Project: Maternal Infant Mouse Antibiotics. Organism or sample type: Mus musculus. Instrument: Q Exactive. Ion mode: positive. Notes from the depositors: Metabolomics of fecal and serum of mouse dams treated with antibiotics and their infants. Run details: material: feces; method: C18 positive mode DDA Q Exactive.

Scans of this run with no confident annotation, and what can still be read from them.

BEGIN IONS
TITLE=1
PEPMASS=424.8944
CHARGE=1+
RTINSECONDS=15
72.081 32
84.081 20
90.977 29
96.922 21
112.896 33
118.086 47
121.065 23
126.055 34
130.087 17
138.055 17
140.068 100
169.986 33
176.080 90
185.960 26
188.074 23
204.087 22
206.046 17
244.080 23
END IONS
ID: Small ions: 138.055 C7H8NO2+, 130.087 C6H12NO2+, 126.055 C6H8NO2+, 121.065 C8H9O+, 118.086 C5H12NO2+, 84.081 C5H10N+, 72.081 C4H10N+. Commonly read as 84.081 (lysine or pipecolate immonium), though other structures fit.

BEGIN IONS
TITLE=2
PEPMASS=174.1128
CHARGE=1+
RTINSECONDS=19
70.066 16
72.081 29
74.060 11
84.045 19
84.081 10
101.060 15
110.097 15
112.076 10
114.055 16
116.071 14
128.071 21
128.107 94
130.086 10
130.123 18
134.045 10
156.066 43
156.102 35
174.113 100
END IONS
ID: Likely formula C8H15NO3 ([M+H]+, ion C8H16NO3+). Estimated probability 0.83.
Peak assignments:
  70.066 C4H8N+ (loss of C4H8O3)
  72.081 C4H10N+ (loss of C4H6O3)
  74.060 C3H8NO+ (loss of C5H8O2)
  84.045 C4H6NO+ (loss of C4H10O2)
  84.081 C5H10N+ (loss of C3H6O3)
  101.060 C5H9O2+ (loss of C3H7NO)
  110.097 C7H12N+ (loss of CH2O2 + H2O)
  112.076 C6H10NO+ (loss of C2H6O2)
  114.055 C5H8NO2+ (loss of C3H8O)
  116.071 C5H10NO2+ (loss of C3H6O)
  128.071 C6H10NO2+ (loss of C2H6O)
  128.107 C7H14NO+ (loss of CH2O2)
  130.086 C6H12NO2+ (loss of C2H4O)
  130.123 C7H16NO+ (loss of CO2)
  156.102 C8H14NO2+ (loss of H2O)
  174.113 C8H16NO3+ precursor

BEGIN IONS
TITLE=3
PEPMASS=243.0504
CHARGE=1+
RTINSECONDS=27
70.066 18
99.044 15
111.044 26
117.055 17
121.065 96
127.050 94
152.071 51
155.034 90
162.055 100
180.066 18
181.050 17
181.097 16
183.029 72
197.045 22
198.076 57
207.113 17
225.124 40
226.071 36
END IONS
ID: Losses from the precursor: CH2O2 to 197.045, C2H4O2 to 183.029. Small ions: 155.034 C7H7O4+, 127.050 C5H7N2O2+, 117.055 C5H9O3+, 111.044 C6H7O2+, 99.044 C5H7O2+.

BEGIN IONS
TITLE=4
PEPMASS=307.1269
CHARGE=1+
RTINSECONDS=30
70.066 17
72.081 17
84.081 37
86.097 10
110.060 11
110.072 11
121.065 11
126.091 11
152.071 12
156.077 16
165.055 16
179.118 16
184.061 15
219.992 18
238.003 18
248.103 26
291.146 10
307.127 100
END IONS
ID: Small ions: 156.077 C6H10N3O2+, 152.071 C8H10NO2+, 126.091 C7H12NO+, 121.065 C8H9O+, 110.072 C5H8N3+, 110.060 C6H8NO+, 86.097 C5H12N+, 84.081 C5H10N+, 72.081 C4H10N+, 70.066 C4H8N+. Commonly read as 110.072 (histidine immonium), 86.097 (leucine or isoleucine immonium), 84.081 (lysine or pipecolate immonium), though other structures fit.

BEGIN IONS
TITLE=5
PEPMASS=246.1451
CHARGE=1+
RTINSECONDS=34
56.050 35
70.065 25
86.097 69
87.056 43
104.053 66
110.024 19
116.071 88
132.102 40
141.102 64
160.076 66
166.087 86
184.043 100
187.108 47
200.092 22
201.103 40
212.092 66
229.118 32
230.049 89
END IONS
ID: Likely formula C10H19N3O4 ([M+H]+, ion C10H20N3O4+). A better scan would help confirm this. Estimated probability 0.89.
Possible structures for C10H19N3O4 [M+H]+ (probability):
  Asparaginyl-Isoleucine, CCC(C)C(NC(=O)C(N)CC(N)=O)C(=O)O 6%
  Asn-Leu, CC(C)CC(NC(=O)C(N)CC(N)=O)C(=O)O 4%
  none of these 90%
Peak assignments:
  56.050 C3H6N+ (loss of C7H14N2O4)
  70.065 C4H8N+ (loss of C6H12N2O4)
  86.097 C5H12N+ (loss of C5H8N2O4)
  87.056 C3H7N2O+ (loss of C7H13NO3)
  110.024 C5H4NO2+ (loss of C5H16N2O2)
  116.071 C5H10NO2+ (loss of C5H10N2O2)
  132.102 C6H14NO2+ (loss of C4H6N2O2)
  141.102 C7H13N2O+ (loss of C3H7NO3)
  166.087 C9H12NO2+ (loss of CH8N2O2)
  187.108 C8H15N2O3+ (loss of C2H5NO)
  200.092 C9H14NO4+ (loss of CH6N2)
  229.118 C10H17N2O4+ (loss of NH3)

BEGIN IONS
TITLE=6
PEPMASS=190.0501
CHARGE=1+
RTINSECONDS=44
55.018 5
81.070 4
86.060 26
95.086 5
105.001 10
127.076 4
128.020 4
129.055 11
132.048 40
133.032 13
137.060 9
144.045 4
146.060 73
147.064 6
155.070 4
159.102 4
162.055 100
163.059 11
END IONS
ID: Tentatively Kynurenic acid, O=C(O)c1cc(=O)c2ccccc2[nH]1 (C10H7NO3, [M+H]+). Estimated probability 0.55.
Possible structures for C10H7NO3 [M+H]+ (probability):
  Kynurenic acid, O=C(O)c1cc(=O)c2ccccc2[nH]1 55%
  8-hydroxy-2-quinolinecarboxylic acid, O=C(O)c1ccc2cccc(O)c2n1 5%
  none of these 40%
Peak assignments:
  55.018 C3H3O+ (loss of C7H5NO2)
  146.060 C9H8NO+ (loss of CO2)
  162.055 C9H8NO2+ (loss of CO)

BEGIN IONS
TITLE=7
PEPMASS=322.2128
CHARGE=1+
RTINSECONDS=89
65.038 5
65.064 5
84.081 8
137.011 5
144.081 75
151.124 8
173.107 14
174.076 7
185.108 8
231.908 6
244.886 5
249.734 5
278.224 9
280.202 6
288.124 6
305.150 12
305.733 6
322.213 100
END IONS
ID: Best ion formula, uncertain: C17H28N3O3+. Estimated probability 0.66.
Peak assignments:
  84.081 C5H10N+
  144.081 C10H10N+ (loss of C7H18N2O3)
  151.124 C9H15N2+ (loss of C8H13NO3)
  173.107 C11H13N2+ (loss of C6H15NO3)
  278.224 C16H28N3O+ (loss of CO2)
  280.202 C15H26N3O2+ (loss of C2H2O)
  322.213 C17H28N3O3+ precursor

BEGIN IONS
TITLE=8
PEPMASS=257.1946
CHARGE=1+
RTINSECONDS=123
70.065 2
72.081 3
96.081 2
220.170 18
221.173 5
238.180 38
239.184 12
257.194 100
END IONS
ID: Likely formula C14H25NO3 ([M+H]+, ion C14H26NO3+). The selected precursor is its M+1 isotope peak. Estimated probability 0.80.
